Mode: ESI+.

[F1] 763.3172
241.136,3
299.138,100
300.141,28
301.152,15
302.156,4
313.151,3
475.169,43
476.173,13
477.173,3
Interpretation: Best ion formula, uncertain: C39H47N4O12+. Observed at 7.6 min.
Annotated peaks: 299.138: C17H19N2O3+; 301.152: C14H23NO6+•; 475.169: C23H27N2O9+

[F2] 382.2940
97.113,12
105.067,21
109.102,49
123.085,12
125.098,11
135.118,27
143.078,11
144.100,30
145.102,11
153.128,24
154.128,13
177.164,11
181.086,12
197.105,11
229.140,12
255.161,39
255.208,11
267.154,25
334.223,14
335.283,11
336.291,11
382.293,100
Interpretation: Best ion formula, uncertain: C22H40NO4+. This scan alone may not settle the call. Observed at 7.7 min.

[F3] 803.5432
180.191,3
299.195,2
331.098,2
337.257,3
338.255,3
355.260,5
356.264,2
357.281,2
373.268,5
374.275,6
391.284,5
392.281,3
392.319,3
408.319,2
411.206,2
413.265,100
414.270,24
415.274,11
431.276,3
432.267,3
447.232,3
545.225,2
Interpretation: The ion is C48H76NaO8+. This scan alone may not settle the call. Observed at 7.8 min.
Annotated peaks: 373.268: C22H38NaO3+

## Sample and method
The study covers: Homo sapiens, Rattus norvegicus
MS platform: maXis
Preparation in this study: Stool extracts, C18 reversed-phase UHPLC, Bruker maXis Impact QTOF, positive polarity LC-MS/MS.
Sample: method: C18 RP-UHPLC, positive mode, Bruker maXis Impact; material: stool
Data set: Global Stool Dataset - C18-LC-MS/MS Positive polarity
